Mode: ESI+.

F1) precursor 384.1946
mass = 107.082, rel = 0.04; mass = 115.110, rel = 0.04; mass = 159.131, rel = 0.07; mass = 268.168, rel = 0.01; mass = 272.068, rel = 0.14, assignment = C16H11NNaO2+ (C8H16 lost);
mass = 324.329, rel = 0.04; mass = 384.193, rel = 1.00, assignment = C24H27NNaO2+ precursor
Which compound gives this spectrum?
[M+Na]+ of C24H27NO2, probably Octocrylene, CCCCC(CC)COC(=O)C(C#N)=C(c1ccccc1)c1ccccc1. Another ion of the same compound would help confirm this. (p = 0.81). RT = 7.2 min

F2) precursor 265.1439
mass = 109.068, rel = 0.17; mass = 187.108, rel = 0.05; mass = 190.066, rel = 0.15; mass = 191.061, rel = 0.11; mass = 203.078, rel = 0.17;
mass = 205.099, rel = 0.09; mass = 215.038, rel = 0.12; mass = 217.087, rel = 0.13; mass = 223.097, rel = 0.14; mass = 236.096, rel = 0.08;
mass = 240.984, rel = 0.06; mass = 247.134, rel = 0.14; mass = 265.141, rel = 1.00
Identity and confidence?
Ion formula probably C15H21O4+. Another ion of the same compound would help confirm this. RT = 3.2 min

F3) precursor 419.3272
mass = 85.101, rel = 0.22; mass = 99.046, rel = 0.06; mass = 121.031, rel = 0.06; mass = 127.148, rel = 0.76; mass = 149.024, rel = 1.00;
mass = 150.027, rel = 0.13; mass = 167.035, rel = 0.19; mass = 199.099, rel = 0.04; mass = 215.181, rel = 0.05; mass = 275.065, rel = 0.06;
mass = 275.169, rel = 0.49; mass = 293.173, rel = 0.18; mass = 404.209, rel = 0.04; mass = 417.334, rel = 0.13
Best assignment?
By mass alone: 127.148 C9H19+, 85.101 C6H13+. RT = 8.6 min

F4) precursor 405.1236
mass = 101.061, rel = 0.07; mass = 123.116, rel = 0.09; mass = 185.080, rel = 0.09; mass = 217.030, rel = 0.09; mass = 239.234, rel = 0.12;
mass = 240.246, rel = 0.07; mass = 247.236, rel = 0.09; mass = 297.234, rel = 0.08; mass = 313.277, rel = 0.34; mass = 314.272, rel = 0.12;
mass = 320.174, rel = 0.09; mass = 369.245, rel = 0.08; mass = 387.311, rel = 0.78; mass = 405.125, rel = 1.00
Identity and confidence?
Ion formula probably C22H23NaO4P+. Another ion of the same compound would help confirm this. Some main peaks are unassigned, so the spectrum may be mixed. RT = 6.8 min

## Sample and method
Sample origin: Homo sapiens
MS platform: maXis
Preparation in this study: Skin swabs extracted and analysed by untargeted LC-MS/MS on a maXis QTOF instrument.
Material: skin swab
Clinical group: healthy
Project: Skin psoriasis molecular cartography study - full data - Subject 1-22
